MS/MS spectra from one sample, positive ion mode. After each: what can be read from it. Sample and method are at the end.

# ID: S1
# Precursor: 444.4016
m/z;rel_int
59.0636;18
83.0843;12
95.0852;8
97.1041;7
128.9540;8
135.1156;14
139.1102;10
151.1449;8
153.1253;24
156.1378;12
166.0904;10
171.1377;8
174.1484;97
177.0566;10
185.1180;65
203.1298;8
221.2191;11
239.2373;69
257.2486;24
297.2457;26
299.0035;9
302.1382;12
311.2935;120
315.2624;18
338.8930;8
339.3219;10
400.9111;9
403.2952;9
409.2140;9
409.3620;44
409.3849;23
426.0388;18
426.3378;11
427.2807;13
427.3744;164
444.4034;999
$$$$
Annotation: Tentative composition C26H54NO4+. Class: Fatty Acyls. A better scan would help confirm this. Observed at 267 s.
Fragment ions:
  m/z 83.0843 C6H11+
  m/z 95.0852 C7H11+
  m/z 135.1156 C10H15+
  m/z 156.1378 C9H18NO+
  m/z 171.1377 C10H19O2+
  m/z 174.1484 C9H20NO2+
  m/z 185.1180 C10H17O3+
  m/z 239.2373 C16H31O+
  m/z 257.2486 C16H33O2+
  m/z 311.2935 C20H39O2+
  m/z 444.4034 precursor

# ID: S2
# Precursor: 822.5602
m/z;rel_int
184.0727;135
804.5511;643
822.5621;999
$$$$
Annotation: Ion C46H81NO9P+, likely [M+H]+ of C46H80NO9P; structure open. Class: Glycerophospholipids. A better scan would help confirm this. Observed at 268 s.
Fragment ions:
  m/z 184.0727 C5H15NO4P+
  m/z 804.5511 C46H79NO8P+
  m/z 822.5621 precursor

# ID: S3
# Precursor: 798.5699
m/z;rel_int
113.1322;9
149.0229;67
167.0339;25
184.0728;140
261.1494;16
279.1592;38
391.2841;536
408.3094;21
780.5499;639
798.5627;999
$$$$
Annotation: Ion C44H81NO9P+, likely [M+H]+ of C44H80NO9P; structure open. Class: Glycerophospholipids. A better scan would help confirm this. Observed at 273 s.
Fragment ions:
  m/z 149.0229 C8H5O3+
  m/z 184.0728 C5H15NO4P+
  m/z 279.1592 C16H23O4+
  m/z 391.2841 C24H39O4+
  m/z 780.5499 C44H79NO8P+
  m/z 798.5627 precursor

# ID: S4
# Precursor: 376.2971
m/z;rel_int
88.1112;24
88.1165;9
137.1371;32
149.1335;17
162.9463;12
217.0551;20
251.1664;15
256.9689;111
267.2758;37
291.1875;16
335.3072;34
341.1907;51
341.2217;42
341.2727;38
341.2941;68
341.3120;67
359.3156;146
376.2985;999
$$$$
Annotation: Low-mass fragments fit 149.1335 C11H17+, 88.1112 C5H14N+. Observed at 274 s.

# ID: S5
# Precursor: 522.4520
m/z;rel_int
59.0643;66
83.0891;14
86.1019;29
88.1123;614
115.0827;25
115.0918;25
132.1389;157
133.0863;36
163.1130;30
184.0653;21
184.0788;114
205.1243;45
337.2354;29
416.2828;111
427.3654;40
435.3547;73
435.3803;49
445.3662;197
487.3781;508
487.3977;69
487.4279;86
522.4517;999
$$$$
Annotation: Low-mass fragments fit 132.1389 C7H18NO+, 88.1123 C5H14N+. Observed at 274 s.

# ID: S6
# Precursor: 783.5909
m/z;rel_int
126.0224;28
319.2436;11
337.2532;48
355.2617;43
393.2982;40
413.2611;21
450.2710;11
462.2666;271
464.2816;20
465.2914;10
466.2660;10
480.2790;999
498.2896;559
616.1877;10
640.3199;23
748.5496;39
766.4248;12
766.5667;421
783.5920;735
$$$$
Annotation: Ion C44H83N2O7S+, likely [M+NH4]+ of C44H79NO7S; structure open. Observed at 275 s.
Fragment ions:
  m/z 498.2896 C26H44NO6S+
  m/z 766.5667 C44H80NO7S+
  m/z 783.5920 precursor
Possible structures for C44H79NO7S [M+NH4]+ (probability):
  0.18 CCCCCCCCC=CCCCCCCCCOC1CCC2(C)C(C1)CC(O)C1C2CC(O)C2(C)C(C(C)CCC(=O)NCCS(=O)(=O)O)CCC12 (in silico)
  0.82 none of these

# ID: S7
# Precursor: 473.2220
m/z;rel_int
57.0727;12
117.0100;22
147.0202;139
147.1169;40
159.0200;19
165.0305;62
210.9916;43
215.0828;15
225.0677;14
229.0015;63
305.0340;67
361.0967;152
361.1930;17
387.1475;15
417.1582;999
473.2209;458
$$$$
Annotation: Ranked ion formulas (unconfirmed): C23H39O6P2+ (97% of fragment height). Mass differences fit C4H8 to 417.1582. Observed at 277 s.

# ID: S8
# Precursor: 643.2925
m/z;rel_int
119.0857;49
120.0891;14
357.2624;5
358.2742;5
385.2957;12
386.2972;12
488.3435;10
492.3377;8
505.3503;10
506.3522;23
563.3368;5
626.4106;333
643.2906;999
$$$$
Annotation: Ion formula C33H50NaO7P2+; adduct and structure open. This ion alone may not settle the call. Observed at 278 s.

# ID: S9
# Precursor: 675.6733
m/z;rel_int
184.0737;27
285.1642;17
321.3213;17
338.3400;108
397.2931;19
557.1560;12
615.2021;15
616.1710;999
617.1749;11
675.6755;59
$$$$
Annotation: Tentative composition C44H87N2O2+. A better scan would help confirm this. Some main peaks are unassigned, so the spectrum may be mixed. Observed at 278 s.

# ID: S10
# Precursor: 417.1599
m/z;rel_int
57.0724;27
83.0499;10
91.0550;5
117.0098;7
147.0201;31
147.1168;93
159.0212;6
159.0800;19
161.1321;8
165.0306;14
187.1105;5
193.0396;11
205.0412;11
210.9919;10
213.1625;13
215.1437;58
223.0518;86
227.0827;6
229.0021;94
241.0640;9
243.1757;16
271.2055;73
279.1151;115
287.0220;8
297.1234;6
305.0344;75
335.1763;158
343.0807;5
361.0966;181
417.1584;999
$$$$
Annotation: Ion C19H31O6P2+, likely [M+H]+ of C19H30O6P2; structure open. Observed at 279 s.
Fragment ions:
  m/z 83.0499 C5H7O+
  m/z 147.0201 C5H8O3P+
  m/z 147.1168 C11H15+
  m/z 159.0800 C11H11O+
  m/z 161.1321 C12H17+
  m/z 193.0396 C3H15O5P2+
  m/z 210.9919 C5H9O5P2+
  m/z 213.1625 C16H21+
  m/z 215.1437 C15H19O+
  m/z 223.0518 C11H12O3P+
  m/z 229.0021 C5H11O6P2+
  m/z 243.1757 C17H23O+
  m/z 279.1151 C15H20O3P+
  m/z 287.0220 C11H13O5P2+
  m/z 305.0344 C11H15O6P2+
  m/z 335.1763 C19H28O3P+
  m/z 361.0966 C15H23O6P2+
  m/z 417.1584 precursor
Possible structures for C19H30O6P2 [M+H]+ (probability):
  0.49 CC(C)(C)c1ccc(OP2OCC3(COP(O)OC3)CO2)c(C(C)(C)C)c1
  0.51 none of these

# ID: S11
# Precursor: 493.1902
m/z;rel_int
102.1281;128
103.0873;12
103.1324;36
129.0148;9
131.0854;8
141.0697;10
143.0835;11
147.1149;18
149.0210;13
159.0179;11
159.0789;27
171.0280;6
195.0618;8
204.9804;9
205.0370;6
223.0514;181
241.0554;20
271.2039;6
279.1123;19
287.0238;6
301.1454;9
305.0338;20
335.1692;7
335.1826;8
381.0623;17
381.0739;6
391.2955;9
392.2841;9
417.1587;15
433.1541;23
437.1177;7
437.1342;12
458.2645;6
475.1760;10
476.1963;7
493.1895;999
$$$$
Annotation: Low-mass fragments fit 141.0697 C11H9+, 103.0873 C4H11N2O+, 102.1281 C6H16N+. Observed at 280 s.

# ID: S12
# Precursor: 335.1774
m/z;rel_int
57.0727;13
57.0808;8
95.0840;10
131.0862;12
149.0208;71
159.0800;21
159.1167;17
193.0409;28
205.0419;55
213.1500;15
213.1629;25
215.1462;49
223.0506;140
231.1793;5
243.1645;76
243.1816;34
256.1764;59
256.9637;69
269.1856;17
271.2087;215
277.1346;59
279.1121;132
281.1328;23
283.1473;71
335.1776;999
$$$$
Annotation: Low-mass fragments fit 159.1167 C12H15+, 131.0862 C10H11+. Observed at 281 s.

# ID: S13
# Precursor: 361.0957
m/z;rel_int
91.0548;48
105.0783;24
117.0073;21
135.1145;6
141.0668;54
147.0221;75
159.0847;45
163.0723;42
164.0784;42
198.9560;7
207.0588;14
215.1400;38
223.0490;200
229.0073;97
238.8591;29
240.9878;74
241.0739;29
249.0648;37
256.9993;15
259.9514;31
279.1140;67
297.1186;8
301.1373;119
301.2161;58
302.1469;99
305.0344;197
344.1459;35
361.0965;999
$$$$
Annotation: Mass differences fit C4H8 to 305.0344. Low-mass fragments fit 91.0548 C7H7+. Observed at 282 s.

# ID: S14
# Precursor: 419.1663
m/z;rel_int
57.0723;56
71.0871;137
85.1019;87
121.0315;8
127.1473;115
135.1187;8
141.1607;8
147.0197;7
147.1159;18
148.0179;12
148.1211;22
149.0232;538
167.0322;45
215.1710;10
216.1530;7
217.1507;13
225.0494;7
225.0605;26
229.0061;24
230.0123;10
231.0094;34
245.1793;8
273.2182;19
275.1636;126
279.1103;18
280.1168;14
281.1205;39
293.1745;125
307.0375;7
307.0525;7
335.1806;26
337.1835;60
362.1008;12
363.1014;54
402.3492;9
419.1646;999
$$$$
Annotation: Tentative composition C19H31O6P2+. What was isolated is the M+2 isotope of that ion. Observed at 282 s.

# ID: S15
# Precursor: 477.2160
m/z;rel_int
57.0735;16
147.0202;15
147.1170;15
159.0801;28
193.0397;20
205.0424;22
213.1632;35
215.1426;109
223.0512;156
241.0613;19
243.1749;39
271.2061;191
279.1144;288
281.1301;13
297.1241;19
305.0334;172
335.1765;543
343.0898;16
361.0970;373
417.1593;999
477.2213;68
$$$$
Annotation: Ranked ion formulas (unconfirmed): C31H29N2O3+ (92% of fragment height). Observed at 282 s.

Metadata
Organism or sample type: Mus musculus
Sample: material: plasma; treatment: high-fat diet; time: 16 weeks of age; strain: C57BL/6
Title: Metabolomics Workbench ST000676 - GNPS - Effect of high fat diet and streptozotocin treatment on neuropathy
